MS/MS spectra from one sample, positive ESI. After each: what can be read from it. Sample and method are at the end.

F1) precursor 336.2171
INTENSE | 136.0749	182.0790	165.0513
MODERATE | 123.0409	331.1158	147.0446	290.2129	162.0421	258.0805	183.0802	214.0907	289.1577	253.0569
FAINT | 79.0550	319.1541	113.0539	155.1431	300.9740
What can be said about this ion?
[M+H]+ of C19H29NO4; a weak lead is C10:0 N-Acyl Tyrosine, CCCCCCCCCC(=O)NC(Cc1ccc(O)cc1)C(=O)O or something close to it. Likely class: Carboxylic acids and derivatives. This scan alone may not settle the call. Confidence 0.69. RT 224 s.
Ranked candidates for C19H29NO4 [M+H]+: C10:0 N-Acyl Tyrosine, CCCCCCCCCC(=O)NC(Cc1ccc(O)cc1)C(=O)O 0.39 | not listed 0.61
Peak assignments: m/z 136.0749 C8H10NO+ | m/z 182.0790 C9H12NO3+

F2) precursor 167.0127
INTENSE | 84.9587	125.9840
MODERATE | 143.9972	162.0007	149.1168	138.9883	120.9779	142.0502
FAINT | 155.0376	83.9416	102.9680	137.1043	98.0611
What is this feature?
Reads as inorganic or metal-containing ion. Confidence 0.80. RT 225 s.

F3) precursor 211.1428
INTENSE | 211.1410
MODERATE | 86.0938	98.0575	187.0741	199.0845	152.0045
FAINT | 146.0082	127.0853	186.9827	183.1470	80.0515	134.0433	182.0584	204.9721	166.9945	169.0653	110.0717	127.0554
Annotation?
The ion is C11H19N2O2+. This scan alone may not settle the call. RT 250 s.

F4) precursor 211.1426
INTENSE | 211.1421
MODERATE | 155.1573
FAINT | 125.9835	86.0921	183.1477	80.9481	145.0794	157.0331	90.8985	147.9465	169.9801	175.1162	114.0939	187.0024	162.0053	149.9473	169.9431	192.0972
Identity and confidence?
The ion is C11H19N2O2+. This scan alone may not settle the call. RT 250 s.

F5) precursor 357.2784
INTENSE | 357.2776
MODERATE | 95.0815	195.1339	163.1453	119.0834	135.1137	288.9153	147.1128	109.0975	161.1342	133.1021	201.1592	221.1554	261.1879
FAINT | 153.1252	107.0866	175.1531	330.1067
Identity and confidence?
The ion is C24H37O2+. Some main peaks are unassigned, so the spectrum may be mixed. RT 246 s.

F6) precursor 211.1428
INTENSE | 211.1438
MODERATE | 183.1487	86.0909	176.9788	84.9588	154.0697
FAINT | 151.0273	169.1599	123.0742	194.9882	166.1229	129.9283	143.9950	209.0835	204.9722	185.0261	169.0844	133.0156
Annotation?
The ion is C11H19N2O2+. This scan alone may not settle the call. RT 217 s.

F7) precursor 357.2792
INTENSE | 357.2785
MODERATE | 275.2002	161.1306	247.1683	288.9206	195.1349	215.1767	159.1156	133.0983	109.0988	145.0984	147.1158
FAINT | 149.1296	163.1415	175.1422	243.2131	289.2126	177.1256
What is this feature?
Tentative composition C24H37O2+. RT 245 s.

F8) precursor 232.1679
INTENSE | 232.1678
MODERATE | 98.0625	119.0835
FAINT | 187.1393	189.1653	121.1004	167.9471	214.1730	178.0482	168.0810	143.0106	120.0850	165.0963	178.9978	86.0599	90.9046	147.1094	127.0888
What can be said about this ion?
The ion is C15H22NO+. This scan alone may not settle the call. RT 221 s.

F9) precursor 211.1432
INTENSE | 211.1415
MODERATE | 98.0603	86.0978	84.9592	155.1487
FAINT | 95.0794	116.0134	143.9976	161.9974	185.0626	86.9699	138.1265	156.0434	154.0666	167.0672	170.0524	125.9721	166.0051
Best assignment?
The ion is C11H19N2O2+. This scan alone may not settle the call. RT 228 s.

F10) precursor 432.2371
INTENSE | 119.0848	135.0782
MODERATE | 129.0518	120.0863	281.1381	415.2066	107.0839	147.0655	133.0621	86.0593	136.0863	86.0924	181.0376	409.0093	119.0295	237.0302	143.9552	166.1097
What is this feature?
The ion is C24H34NO6+. This scan alone may not settle the call. Confidence 0.95. RT 237 s.
Peak assignments: m/z 86.0593 C4H8NO+ | m/z 107.0839 C8H11+ | m/z 119.0848 C9H11+ | m/z 135.0782 C9H11O+ | m/z 136.0863 C9H12O+• | m/z 147.0655 C9H9NO+• | m/z 281.1381 C18H19NO2+• | m/z 415.2066 C24H31O6+ loss of NH3

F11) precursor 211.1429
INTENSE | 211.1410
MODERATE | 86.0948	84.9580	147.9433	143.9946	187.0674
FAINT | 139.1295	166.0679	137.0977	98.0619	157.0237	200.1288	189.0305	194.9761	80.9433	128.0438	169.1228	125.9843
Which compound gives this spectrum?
The ion is C11H19N2O2+. This scan alone may not settle the call. RT 229 s.

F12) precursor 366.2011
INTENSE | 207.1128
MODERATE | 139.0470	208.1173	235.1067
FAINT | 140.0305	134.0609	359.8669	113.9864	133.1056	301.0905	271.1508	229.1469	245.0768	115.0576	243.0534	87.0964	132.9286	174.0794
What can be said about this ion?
Tentative composition C18H28N3O5+. This scan alone may not settle the call. RT 214 s.

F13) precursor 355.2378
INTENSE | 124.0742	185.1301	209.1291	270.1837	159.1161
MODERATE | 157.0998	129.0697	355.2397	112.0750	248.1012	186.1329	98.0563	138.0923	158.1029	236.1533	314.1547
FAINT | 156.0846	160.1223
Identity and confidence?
Tentative composition C22H31N2O2+. Confidence 0.57. RT 213 s.
Peak assignments: m/z 112.0750 C6H10NO+ | m/z 124.0742 C7H10NO+ | m/z 129.0697 C10H9+ | m/z 157.0998 C12H13+ | m/z 159.1161 C12H15+ | m/z 185.1301 C14H17+ | m/z 209.1291 C16H17+ | m/z 270.1837 C18H24NO+ loss of C4H7NO

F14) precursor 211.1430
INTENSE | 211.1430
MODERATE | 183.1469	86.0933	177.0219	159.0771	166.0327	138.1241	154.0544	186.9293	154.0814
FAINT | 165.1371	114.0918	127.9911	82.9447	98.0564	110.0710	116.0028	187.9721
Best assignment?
[M+H]+ of C11H18N2O2; a weak lead is Cyclo(proline-leucine), CC(C)CC1NC(=O)C2CCCN2C1=O or something close to it. RT 247 s.

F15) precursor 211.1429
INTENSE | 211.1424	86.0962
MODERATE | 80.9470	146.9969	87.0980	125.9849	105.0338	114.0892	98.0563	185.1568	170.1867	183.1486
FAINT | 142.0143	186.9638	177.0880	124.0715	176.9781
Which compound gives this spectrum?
The ion is C11H19N2O2+. This scan alone may not settle the call. RT 243 s.

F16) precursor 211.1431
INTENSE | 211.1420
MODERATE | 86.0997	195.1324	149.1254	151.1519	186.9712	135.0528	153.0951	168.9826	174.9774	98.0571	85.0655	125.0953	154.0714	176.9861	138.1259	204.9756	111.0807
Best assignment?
The ion is C11H19N2O2+. This scan alone may not settle the call. RT 220 s.

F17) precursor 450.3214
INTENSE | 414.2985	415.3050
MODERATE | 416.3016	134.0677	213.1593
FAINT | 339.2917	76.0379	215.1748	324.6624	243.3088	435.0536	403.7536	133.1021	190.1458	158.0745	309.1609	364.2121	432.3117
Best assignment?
Tentatively glycodeoxycholic acid, CC(CCC(=O)NCC(=O)O)C1CCC2C3CCC4CC(O)CCC4(C)C3CC(O)C12C (C26H43NO5, [M+H]+). Confidence 0.56. RT 215 s.
Ranked candidates for C26H43NO5 [M+H]+: glycodeoxycholic acid, CC(CCC(=O)NCC(=O)O)C1CCC2C3CCC4CC(O)CCC4(C)C3CC(O)C12C 0.56 | Glycohyodeoxycholic acid, CC(CCC(=O)NCC(=O)O)C1CCC2C3CC(O)C4CC(O)CCC4(C)C3CCC12C 0.05 | not listed 0.39
Peak assignments: m/z 76.0379 C2H6NO2+ | m/z 414.2985 C26H40NO3+ loss of 2 H2O | m/z 415.3050 C26H41NO3+•

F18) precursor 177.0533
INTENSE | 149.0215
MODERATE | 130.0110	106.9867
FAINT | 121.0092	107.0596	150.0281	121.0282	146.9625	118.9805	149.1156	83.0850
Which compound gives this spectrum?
The ion is C10H9O3+. This scan alone may not settle the call. Confidence 0.98. RT 212 s.
Ranked candidates for C10H10O4 [M+H-H2O]+: Monoethyl phthalate, CCOC(=O)c1ccccc1C(=O)O 0.32 | not listed 0.68
Peak assignments: m/z 121.0282 C7H5O2+ loss of C3H4O | m/z 149.0215 C8H5O3+ loss of C2H4

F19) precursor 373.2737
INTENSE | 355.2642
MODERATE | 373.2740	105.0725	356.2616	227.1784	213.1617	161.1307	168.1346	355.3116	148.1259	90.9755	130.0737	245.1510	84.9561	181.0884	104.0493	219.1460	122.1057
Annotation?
The ion is C24H37O3+. RT 209 s.

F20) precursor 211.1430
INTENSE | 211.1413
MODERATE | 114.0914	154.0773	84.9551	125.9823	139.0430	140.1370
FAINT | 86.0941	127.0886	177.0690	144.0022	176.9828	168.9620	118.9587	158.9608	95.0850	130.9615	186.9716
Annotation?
[M+H]+ of C11H18N2O2; a weak lead is Cyclo(proline-leucine), CC(C)CC1NC(=O)C2CCCN2C1=O or something close to it. RT 227 s.

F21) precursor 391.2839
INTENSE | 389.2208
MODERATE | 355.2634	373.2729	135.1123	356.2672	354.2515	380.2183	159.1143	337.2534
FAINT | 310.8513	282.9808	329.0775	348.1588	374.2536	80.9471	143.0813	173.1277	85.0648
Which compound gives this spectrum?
Likely formula C24H38O4 ([M+H]+, ion C24H39O4+). Some main peaks are unassigned, so the spectrum may be mixed. RT 224 s.

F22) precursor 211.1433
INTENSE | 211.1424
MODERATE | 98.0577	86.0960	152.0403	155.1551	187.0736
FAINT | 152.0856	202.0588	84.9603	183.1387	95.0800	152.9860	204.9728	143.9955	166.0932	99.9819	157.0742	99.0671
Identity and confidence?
The ion is C11H19N2O2+. This scan alone may not settle the call. RT 249 s.

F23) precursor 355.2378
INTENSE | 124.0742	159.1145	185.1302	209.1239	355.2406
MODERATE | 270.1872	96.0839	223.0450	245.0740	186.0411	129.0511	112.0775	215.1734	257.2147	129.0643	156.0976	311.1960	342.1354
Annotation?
Likely formula C22H30N2O2 ([M+H]+, ion C22H31N2O2+). Confidence 0.70. RT 212 s.
Peak assignments: m/z 124.0742 C7H10NO+ | m/z 129.0643 C5H9N2O2+ | m/z 159.1145 C12H15+ | m/z 185.1302 C14H17+ | m/z 186.0411 C10H6N2O2+• | m/z 215.1734 C11H23N2O2+ | m/z 311.1960 C21H27O2+ loss of CH4N2

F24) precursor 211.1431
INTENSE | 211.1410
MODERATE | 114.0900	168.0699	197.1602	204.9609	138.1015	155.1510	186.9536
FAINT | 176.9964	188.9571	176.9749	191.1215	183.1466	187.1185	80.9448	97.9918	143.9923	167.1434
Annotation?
[M+H]+ of C11H18N2O2; a weak lead is Cyclo(proline-leucine), CC(C)CC1NC(=O)C2CCCN2C1=O or something close to it. RT 226 s.

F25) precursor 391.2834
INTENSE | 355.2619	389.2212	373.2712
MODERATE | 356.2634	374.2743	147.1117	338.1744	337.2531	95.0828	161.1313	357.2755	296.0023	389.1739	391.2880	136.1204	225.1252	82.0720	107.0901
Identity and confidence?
The ion is C24H39O4+. RT 223 s.

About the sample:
Source given for the study: Homo sapiens
Acquired on: maXis
Study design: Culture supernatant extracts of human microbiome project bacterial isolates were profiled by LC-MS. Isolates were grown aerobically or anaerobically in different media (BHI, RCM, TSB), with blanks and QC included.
This injection: medium: brain heart infusion broth; strain: Veillonella sp. AS16; extract: SPE, 100% methanol elution; method: C18 reverse phase, positive ESI, maXis Impact HD; setting: anaerobic; material: culture supernatant
Project: HMP cultures full set
Tags: bacteria, cultures, gut
MassIVE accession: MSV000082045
